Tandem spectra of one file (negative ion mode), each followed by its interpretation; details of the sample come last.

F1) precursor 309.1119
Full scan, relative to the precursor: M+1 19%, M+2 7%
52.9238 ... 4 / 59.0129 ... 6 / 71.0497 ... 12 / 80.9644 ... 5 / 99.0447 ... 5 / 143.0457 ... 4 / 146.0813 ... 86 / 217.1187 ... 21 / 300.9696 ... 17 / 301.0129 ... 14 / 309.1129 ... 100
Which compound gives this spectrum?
Tentative formulas, best first: C11H21N2O6S- 0.72. Top candidate: [M-H]- of C11H22N2O6S. Under C11H21N2O6S-: assigned ions: 217.1187 C9H17N2O4-, 146.0813 C6H12NO3-, 143.0457 C5H7N2O3-, 99.0447 C5H7O2-, 80.9644 HO3S-, 71.0497 C4H7O-, 59.0129 C2H3O2-. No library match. tR 110 s. Energy setting: 40.

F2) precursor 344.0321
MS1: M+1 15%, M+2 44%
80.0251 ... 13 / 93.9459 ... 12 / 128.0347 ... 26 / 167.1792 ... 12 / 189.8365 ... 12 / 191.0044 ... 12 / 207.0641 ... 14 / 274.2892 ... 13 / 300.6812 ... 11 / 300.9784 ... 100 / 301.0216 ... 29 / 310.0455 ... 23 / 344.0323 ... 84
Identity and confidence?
Formula: undetermined. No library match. tR 111 s. Energy setting: 40.

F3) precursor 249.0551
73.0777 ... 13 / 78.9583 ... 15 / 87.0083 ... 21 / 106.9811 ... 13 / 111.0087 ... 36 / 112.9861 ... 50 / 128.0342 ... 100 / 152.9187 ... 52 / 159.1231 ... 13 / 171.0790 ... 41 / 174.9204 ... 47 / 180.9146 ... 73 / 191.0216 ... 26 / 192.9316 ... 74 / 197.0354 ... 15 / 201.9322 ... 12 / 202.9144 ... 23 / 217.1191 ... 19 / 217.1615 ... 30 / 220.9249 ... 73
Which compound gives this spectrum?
Ion C8H13N2O5S-, likely [M-H]- of C8H14N2O5S; structure open. Much of the strong signal is not assigned to this ion. The spectrum may be mixed. tR 111 s. Energy setting: 40.

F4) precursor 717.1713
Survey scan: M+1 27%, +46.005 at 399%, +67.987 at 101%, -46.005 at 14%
67.0483 ... 14 / 87.0082 ... 25 = C3H3O3- / 183.9490 ... 19 / 300.9986 ... 100 / 709.8129 ... 23
Annotation?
Tentative composition C24H36F3O21-. This ion alone may not settle the call. tR 111 s. Energy setting: 40.

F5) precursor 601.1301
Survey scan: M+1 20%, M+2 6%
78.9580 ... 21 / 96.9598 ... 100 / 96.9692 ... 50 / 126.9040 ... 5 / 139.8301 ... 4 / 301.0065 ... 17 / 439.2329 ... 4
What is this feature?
Likely inorganic or metal-containing ion. tR 111 s. Energy setting: 40.

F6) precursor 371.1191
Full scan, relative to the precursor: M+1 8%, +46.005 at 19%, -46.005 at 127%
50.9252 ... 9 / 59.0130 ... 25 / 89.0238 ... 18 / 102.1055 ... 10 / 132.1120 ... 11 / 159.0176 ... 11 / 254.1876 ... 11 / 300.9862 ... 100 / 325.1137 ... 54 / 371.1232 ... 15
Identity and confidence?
The ion is C13H23O12-. This ion alone may not settle the call. Much of the strong signal is not assigned to this ion. tR 112 s. Energy setting: 40.

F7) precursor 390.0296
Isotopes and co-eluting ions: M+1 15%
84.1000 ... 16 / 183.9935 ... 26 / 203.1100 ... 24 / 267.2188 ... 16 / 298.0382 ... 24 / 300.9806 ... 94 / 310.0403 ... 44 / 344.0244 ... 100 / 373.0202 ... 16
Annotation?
Tentative formulas, best first: C13H12NO13- 0.54. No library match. tR 112 s. Energy setting: 40.

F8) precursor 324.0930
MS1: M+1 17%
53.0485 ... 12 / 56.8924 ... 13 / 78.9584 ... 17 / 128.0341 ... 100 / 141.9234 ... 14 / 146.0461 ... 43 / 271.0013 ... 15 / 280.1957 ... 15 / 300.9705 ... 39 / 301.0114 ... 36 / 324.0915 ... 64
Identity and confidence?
Tentative composition C11H18NO10-. A better scan would help confirm this. tR 112 s. Energy setting: 40.

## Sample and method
Organism or sample type: Triticum aestivum
Instrument: Thermo Q Exactive HF-X Orbitrap
Preparation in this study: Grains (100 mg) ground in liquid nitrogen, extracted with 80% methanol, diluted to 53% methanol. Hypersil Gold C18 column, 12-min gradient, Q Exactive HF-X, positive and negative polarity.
Strain: Zhengmai 7698
Material: grain
Method: negative polarity, C18
Extract: 80% methanol
Sample: sample source: wheat grains
Study: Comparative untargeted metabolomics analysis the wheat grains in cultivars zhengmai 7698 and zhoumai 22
